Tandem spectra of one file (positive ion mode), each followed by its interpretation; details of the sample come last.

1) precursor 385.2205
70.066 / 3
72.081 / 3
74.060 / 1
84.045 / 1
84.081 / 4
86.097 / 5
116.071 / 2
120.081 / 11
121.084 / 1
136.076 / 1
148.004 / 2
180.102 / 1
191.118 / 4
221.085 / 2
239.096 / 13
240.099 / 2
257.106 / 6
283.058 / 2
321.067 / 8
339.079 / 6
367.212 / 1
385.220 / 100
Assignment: By mass alone: 120.081 C8H10N+, 116.071 C5H10NO2+, 86.097 C5H12N+, 84.081 C5H10N+, 84.045 C4H6NO+, 74.060 C3H8NO+, 72.081 C4H10N+, 70.066 C4H8N+. Retention time: 2.6 min.

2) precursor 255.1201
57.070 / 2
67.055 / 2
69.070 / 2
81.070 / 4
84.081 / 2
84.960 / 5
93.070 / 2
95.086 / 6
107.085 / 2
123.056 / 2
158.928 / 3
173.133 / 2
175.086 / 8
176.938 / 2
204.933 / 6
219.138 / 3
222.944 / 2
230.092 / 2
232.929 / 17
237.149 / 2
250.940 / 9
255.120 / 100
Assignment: By mass alone: 95.086 C7H11+, 93.070 C7H9+, 84.081 C5H10N+, 81.070 C6H9+, 69.070 C5H9+, 67.055 C5H7+, 57.070 C4H9+. Retention time: 2.7 min.

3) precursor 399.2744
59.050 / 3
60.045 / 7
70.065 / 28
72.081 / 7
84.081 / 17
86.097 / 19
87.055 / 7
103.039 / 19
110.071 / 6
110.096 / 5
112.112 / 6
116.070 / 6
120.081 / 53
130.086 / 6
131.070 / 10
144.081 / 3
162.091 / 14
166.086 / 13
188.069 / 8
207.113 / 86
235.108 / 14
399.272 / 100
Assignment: By mass alone: 120.081 C8H10N+, 116.070 C5H10NO2+, 112.112 C7H14N+, 110.096 C7H12N+, 103.039 C4H7O3+, 87.055 C3H7N2O+, 86.097 C5H12N+, 84.081 C5H10N+, 72.081 C4H10N+, 70.065 C4H8N+, 60.045 C2H6NO+. Retention time: 2.6 min.

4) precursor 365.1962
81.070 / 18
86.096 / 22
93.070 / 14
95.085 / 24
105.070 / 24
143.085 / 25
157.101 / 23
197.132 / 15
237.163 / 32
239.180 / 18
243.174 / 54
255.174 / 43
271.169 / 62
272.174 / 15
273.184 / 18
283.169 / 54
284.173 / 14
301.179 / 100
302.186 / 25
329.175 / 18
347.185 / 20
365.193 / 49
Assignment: Ranked ion formulas (unconfirmed): C21H25N4O2+ (100% of fragment height). Mass differences fit H2O to 347.185, 2 H2O to 329.175, CH2O2 + H2O to 301.179. By mass alone: 157.101 C12H13+, 143.085 C11H11+, 105.070 C8H9+, 95.085 C7H11+, 93.070 C7H9+, 86.096 C5H12N+, 81.070 C6H9+. Retention time: 2.7 min.

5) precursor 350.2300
60.045 / 6 C2H6NO+
70.066 / 17 C4H8N+
72.081 / 13 C4H10N+
81.070 / 15 C6H9+
84.081 / 33 C5H10N+
86.097 / 44 C5H12N+
95.086 / 6 C7H11+
107.049 / 31 C7H7O+
110.071 / 6
120.081 / 7 C8H10N+
123.044 / 6 C7H7O2+
123.117 / 6 C9H15+
124.076 / 6 C7H10NO+
145.101 / 5 C11H13+
251.181 / 6 C19H23+ (loss of CH9NO4)
269.190 / 18 C19H25O+ (loss of CH7NO3)
287.201 / 18 C19H27O2+ (loss of CH5NO2)
288.197 / 10 C18H26NO2+ (loss of C2H6O2)
297.184 / 5 C20H25O2+ (loss of 2 H2O + NH3)
315.195 / 13 C20H27O3+ (loss of H2O + NH3)
333.206 / 15 C20H29O4+ (loss of NH3)
350.234 / 100 C20H32NO4+ precursor
Assignment: Ion formula probably C20H32NO4+. The call may need more than this one scan. Confidence 0.51. Retention time: 2.7 min.

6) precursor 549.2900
70.065 / 28 C4H8N+
72.081 / 12 C4H10N+
84.081 / 9 C5H10N+
86.097 / 64 C5H12N+
87.100 / 3
100.076 / 26 C5H10NO+
110.071 / 14 C5H8N3+
116.071 / 75 C5H10NO2+
120.081 / 53 C8H10N+
121.085 / 4
129.102 / 4 C6H13N2O+
130.086 / 3
136.076 / 9 C8H10NO+
146.081 / 100 C6H12NO3+
156.077 / 10 C6H10N3O2+
259.165 / 66 C12H23N2O4+
260.168 / 7
263.139 / 60 C14H19N2O3+
264.142 / 10
287.160 / 44 C13H23N2O5+
288.162 / 4
434.228 / 4 C22H32N3O6+ (loss of C5H9NO2)
Assignment: Likely formula C27H40N4O8 ([M+H]+, ion C27H41N4O8+). Confidence 0.72. Retention time: 2.6 min.

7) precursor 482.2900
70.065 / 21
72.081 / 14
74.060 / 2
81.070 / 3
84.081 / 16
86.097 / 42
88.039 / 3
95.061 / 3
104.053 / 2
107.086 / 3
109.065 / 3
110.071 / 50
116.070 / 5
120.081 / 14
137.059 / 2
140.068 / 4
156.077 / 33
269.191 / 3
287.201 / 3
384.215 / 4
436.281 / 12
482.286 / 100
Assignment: By mass alone: 120.081 C8H10N+, 116.070 C5H10NO2+, 107.086 C8H11+, 95.061 C5H7N2+, 88.039 C3H6NO2+, 86.097 C5H12N+, 84.081 C5H10N+, 81.070 C6H9+, 72.081 C4H10N+, 70.065 C4H8N+. Retention time: 2.6 min.

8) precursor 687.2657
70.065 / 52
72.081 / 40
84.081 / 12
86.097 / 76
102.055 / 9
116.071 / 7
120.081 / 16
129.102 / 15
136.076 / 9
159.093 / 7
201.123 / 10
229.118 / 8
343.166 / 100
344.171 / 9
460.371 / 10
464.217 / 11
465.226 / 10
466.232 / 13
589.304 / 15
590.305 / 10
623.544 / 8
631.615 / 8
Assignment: By mass alone: 136.076 C8H10NO+, 120.081 C8H10N+, 116.071 C5H10NO2+, 102.055 C4H8NO2+, 86.097 C5H12N+, 84.081 C5H10N+, 72.081 C4H10N+, 70.065 C4H8N+. Retention time: 2.7 min.

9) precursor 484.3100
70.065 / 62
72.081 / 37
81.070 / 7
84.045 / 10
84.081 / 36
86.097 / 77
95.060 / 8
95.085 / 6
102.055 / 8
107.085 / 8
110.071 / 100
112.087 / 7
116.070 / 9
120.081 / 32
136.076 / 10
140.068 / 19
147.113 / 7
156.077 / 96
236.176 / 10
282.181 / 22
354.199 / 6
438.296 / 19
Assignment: By mass alone: 120.081 C8H10N+, 116.070 C5H10NO2+, 107.085 C8H11+, 102.055 C4H8NO2+, 95.085 C7H11+, 95.060 C5H7N2+, 86.097 C5H12N+, 84.081 C5H10N+, 84.045 C4H6NO+, 81.070 C6H9+, 72.081 C4H10N+, 70.065 C4H8N+. Retention time: 2.6 min.

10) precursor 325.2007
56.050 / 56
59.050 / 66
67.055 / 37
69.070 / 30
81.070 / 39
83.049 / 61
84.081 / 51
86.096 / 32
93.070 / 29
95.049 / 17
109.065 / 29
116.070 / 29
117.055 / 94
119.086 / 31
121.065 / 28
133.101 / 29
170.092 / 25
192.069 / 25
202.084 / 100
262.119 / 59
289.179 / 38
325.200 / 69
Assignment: Mass differences fit 2 H2O to 289.179. By mass alone: 133.101 C10H13+, 119.086 C9H11+, 117.055 C5H9O3+, 116.070 C5H10NO2+, 93.070 C7H9+, 86.096 C5H12N+, 84.081 C5H10N+, 81.070 C6H9+, 69.070 C5H9+, 67.055 C5H7+, 59.050 C3H7O+, 56.050 C3H6N+. Retention time: 2.7 min.

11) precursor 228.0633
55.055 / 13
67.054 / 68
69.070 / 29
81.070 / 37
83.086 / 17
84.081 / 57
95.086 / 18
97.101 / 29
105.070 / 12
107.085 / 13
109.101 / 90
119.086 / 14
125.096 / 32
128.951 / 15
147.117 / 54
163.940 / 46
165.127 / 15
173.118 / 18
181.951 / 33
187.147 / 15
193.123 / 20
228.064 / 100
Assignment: Composition C11H11NNaO3+; not identified further. This ion alone may not settle the call. Retention time: 2.7 min.

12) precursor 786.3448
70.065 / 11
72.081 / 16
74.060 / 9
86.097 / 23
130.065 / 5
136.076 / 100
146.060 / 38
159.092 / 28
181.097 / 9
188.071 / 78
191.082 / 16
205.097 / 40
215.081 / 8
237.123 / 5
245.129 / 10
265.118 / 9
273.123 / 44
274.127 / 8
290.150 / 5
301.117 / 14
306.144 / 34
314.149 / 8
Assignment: By mass alone: 159.092 C10H11N2+, 86.097 C5H12N+, 74.060 C3H8NO+, 72.081 C4H10N+, 70.065 C4H8N+. Retention time: 2.6 min.

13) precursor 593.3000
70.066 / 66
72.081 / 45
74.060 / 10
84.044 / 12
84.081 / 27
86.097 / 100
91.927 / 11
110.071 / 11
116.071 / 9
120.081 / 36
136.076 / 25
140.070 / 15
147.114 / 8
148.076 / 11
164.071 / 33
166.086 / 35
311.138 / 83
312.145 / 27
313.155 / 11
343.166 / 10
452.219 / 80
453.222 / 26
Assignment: By mass alone: 120.081 C8H10N+, 116.071 C5H10NO2+, 86.097 C5H12N+, 84.081 C5H10N+, 84.044 C4H6NO+, 74.060 C3H8NO+, 72.081 C4H10N+, 70.066 C4H8N+. Retention time: 2.7 min.

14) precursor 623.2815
70.065 / 9 C4H8N+
72.081 / 12 C4H10N+
74.060 / 10 C3H8NO+
84.045 / 5 C4H6NO+
86.097 / 28 C5H12N+
132.081 / 5 C9H10N+
136.076 / 77 C8H10NO+
137.079 / 7
146.060 / 81 C9H8NO+
147.063 / 6
159.092 / 27 C10H11N2+
188.071 / 100 C11H10NO2+
189.074 / 9
205.097 / 41 C11H13N2O2+
206.101 / 5
245.129 / 13 C14H17N2O2+
273.123 / 67 C15H17N2O3+
274.126 / 11
301.117 / 15 C16H17N2O4+
306.145 / 13 C15H20N3O4+
318.145 / 11 C16H20N3O4+
356.160 / 8 C19H22N3O4+
Assignment: Ion formula probably C31H39N6O8+. Confidence 0.76. Retention time: 2.6 min.

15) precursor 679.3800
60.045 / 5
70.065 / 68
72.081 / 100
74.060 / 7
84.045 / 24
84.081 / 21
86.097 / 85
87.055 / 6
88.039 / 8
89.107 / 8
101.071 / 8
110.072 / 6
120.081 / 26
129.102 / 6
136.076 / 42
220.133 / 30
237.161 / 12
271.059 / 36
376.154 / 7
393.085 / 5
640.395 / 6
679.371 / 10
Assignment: By mass alone: 120.081 C8H10N+, 101.071 C4H9N2O+, 89.107 C4H13N2+, 88.039 C3H6NO2+, 87.055 C3H7N2O+, 86.097 C5H12N+, 84.081 C5H10N+, 84.045 C4H6NO+, 74.060 C3H8NO+, 72.081 C4H10N+, 70.065 C4H8N+, 60.045 C2H6NO+. Retention time: 2.7 min.

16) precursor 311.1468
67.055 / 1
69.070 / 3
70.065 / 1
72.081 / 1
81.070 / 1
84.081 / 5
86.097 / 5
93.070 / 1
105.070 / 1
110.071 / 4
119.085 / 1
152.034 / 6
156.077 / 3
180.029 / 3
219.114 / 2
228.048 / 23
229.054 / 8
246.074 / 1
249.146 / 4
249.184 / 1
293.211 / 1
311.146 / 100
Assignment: By mass alone: 119.085 C9H11+, 105.070 C8H9+, 86.097 C5H12N+, 84.081 C5H10N+, 81.070 C6H9+, 72.081 C4H10N+, 70.065 C4H8N+, 69.070 C5H9+. Retention time: 2.7 min.

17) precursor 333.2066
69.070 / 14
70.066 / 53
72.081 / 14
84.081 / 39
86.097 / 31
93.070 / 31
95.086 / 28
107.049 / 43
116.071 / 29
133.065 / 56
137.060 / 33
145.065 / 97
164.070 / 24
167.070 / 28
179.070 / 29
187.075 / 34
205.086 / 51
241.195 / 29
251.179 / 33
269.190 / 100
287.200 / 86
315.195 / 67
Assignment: Mass differences fit H2O to 315.195, CH2O2 + H2O to 269.190. By mass alone: 116.071 C5H10NO2+, 95.086 C7H11+, 93.070 C7H9+, 86.097 C5H12N+, 84.081 C5H10N+, 72.081 C4H10N+, 70.066 C4H8N+, 69.070 C5H9+. Retention time: 2.7 min.

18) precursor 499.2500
56.050 / 6 C3H6N+
70.065 / 61 C4H8N+
72.081 / 53 C4H10N+
81.070 / 8 C6H9+
84.081 / 40 C5H10N+
86.097 / 100 C5H12N+
110.071 / 45 C5H8N3+
116.071 / 25 C5H10NO2+
120.081 / 63 C8H10N+
121.101 / 6 C9H13+
126.022 / 22
129.066 / 6 C5H9N2O2+
129.103 / 8 C6H13N2O+
136.076 / 8 C8H10NO+
140.068 / 34 C5H11NNaO2+
156.077 / 23 C6H10N3O2+
166.085 / 9 C9H12NO2+
185.133 / 8 C14H17+
194.069 / 6 C10H9N3Na+
215.140 / 9
337.999 / 6
454.292 / 8
Assignment: Ion formula probably C24H36N4NaO6+. This ion alone may not settle the call. Confidence 0.67. Retention time: 2.7 min.

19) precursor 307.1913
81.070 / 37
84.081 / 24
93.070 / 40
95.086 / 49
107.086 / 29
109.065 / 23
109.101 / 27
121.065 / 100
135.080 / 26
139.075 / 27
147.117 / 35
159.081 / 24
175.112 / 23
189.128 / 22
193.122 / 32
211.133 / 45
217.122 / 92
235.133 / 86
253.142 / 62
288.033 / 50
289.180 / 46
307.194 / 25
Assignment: Mass differences fit H2O to 289.180. By mass alone: 147.117 C11H15+, 109.101 C8H13+, 107.086 C8H11+, 95.086 C7H11+, 93.070 C7H9+, 84.081 C5H10N+, 81.070 C6H9+. Retention time: 2.7 min.

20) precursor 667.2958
70.065 / 91 C4H8N+
72.081 / 34 C4H10N+
86.097 / 50 C5H12N+
122.060 / 14 C7H8NO+
124.075 / 40 C7H10NO+
136.076 / 39 C8H10NO+
140.070 / 51 C7H10NO2+
164.071 / 77 C9H10NO2+
166.086 / 28 C9H12NO2+
182.081 / 79 C9H12NO3+
204.066 / 22 C11H10NO3+
206.082 / 27 C11H12NO3+
297.123 / 36 C17H17N2O3+
303.133 / 27 C16H19N2O4+
305.148 / 24
311.138 / 32 C18H19N2O3+
327.133 / 24 C18H19N2O4+
337.118 / 100 C19H17N2O4+
338.125 / 49 C16H20NO7+
452.220 / 29
478.199 / 12
482.228 / 26 C26H32N3O6+ (loss of C8H11NO4)
Assignment: Ion formula probably C34H43N4O10+. A better scan would help confirm this. Confidence 0.71. Retention time: 2.7 min.

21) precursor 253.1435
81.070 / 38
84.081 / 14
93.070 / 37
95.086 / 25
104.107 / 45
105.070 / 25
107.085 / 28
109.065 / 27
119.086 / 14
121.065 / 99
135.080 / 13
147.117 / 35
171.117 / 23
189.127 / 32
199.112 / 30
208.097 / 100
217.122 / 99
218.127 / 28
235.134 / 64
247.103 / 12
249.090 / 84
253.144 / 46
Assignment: Mass differences fit H2O to 235.134, 2 H2O to 217.122, 3 H2O to 199.112, CH2O2 + H2O to 189.127. By mass alone: 147.117 C11H15+, 119.086 C9H11+, 107.085 C8H11+, 105.070 C8H9+, 104.107 C5H14NO+, 95.086 C7H11+, 93.070 C7H9+, 84.081 C5H10N+, 81.070 C6H9+. Retention time: 2.7 min.

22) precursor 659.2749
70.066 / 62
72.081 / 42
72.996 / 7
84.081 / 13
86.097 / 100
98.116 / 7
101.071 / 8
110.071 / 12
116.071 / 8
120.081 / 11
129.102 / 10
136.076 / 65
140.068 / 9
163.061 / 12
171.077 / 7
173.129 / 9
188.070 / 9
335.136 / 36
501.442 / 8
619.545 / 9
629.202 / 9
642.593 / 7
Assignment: By mass alone: 120.081 C8H10N+, 116.071 C5H10NO2+, 101.071 C4H9N2O+, 86.097 C5H12N+, 84.081 C5H10N+, 72.081 C4H10N+, 70.066 C4H8N+. Retention time: 2.6 min.

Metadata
Sample origin: Mus musculus
Acquired on: Q Exactive
Preparation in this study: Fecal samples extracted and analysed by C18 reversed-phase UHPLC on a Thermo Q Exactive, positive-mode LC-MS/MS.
Material: feces
Latitude and longitude as deposited: 42.06 N, 87.67 W
Treatment: control (no sleep disruption)
Strain: C57BL/6N
Time: day 4 of sleep disruption
Method: C18 RP UHPLC, Q Exactive, positive mode
Medium: regular chow diet
Study: ONR MouseStudy
Keywords: Sleep Disruption
